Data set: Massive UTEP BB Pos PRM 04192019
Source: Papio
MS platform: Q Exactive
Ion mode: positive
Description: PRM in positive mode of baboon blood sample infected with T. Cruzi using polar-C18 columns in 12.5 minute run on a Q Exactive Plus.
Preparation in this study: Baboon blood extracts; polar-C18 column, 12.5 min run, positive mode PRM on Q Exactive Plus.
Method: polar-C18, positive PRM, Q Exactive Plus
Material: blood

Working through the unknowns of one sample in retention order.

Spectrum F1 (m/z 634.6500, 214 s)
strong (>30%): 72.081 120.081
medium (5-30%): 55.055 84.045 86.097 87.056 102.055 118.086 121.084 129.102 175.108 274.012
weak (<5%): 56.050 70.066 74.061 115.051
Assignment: Candidate ion formulas, none certain: C42H84NO2+, score 0.74. Under C42H84NO2+: main product ions: 120.081 C8H10N+, 118.086 C5H12NO2+, 102.055 C4H8NO2+, 86.097 C5H12N+, 84.045 C4H6NO+, 74.061 C3H8NO+, 72.081 C4H10N+, 70.066 C4H8N+, 56.050 C3H6N+, 55.055 C4H7+. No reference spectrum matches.

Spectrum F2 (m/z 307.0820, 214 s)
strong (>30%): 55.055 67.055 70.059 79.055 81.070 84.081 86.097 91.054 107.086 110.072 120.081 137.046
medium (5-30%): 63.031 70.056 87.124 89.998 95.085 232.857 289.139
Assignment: Tentative composition C16H11N4O3+. This spectrum alone may not be enough to confirm it.

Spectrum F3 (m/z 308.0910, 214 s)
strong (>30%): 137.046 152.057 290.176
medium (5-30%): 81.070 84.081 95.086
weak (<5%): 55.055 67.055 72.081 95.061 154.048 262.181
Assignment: Low-mass fragments fit 95.086 C7H11+, 84.081 C5H10N+, 81.070 C6H9+. No confident formula. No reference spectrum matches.

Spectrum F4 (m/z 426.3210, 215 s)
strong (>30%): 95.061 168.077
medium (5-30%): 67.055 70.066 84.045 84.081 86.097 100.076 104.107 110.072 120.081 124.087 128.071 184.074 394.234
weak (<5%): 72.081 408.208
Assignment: Low-mass fragments fit 120.081 C8H10N+, 104.107 C5H14NO+, 95.061 C5H7N2+, 86.097 C5H12N+, 84.081 C5H10N+, 84.045 C4H6NO+, 70.066 C4H8N+, 67.055 C5H7+. No confident formula. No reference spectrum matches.

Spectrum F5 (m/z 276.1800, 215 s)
strong (>30%): 72.045 [C3H6NO+] 110.072 259.154 [C13H23O5+ loss of NH3]
medium (5-30%): 55.019 [C3H3O+] 55.055 [C4H7+] 67.055 [C5H7+] 79.055 [C6H7+] 81.070 [C6H9+] 83.061 93.045 93.070 [C7H9+] 95.061 122.072 156.077 222.155 236.152 [C10H22NO5+ loss of C3H4] 245.157 250.149 253.055 268.160
weak (<5%): 91.055 [C7H7+] 95.086 [C7H11+] 109.101 [C8H13+] 210.087 227.113 241.144 [C13H21O4+ loss of H2O + NH3]
Assignment: Likely formula C13H25NO5 ([M+H]+, ion C13H26NO5+). This scan alone may not settle the call.

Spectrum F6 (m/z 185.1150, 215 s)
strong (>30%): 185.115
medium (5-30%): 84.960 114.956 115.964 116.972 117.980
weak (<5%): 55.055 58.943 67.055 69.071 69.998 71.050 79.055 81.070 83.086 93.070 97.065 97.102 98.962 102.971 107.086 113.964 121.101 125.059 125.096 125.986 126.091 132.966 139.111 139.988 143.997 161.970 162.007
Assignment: Likely inorganic or metal-containing ion. This scan alone may not settle the call.

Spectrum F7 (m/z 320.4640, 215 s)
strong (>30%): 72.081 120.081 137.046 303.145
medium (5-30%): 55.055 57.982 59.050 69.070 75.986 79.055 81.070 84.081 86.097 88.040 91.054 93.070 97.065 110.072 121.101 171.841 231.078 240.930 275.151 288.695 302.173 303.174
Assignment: Low-mass fragments fit 93.070 C7H9+, 91.054 C7H7+, 88.040 C3H6NO2+, 86.097 C5H12N+, 84.081 C5H10N+, 81.070 C6H9+, 79.055 C6H7+, 72.081 C4H10N+, 69.070 C5H9+, 59.050 C3H7O+, 55.055 C4H7+. Often a marker: 91.054 (benzyl or tropylium); isomers are possible. No confident formula. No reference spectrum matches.

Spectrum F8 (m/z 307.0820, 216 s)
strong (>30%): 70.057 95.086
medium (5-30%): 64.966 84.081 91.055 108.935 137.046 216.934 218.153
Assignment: Low-mass fragments fit 95.086 C7H11+, 91.055 C7H7+, 84.081 C5H10N+. Often a marker: 91.055 (benzyl or tropylium), 84.081 (lysine or pipecolate immonium); isomers are possible. No confident formula. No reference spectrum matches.
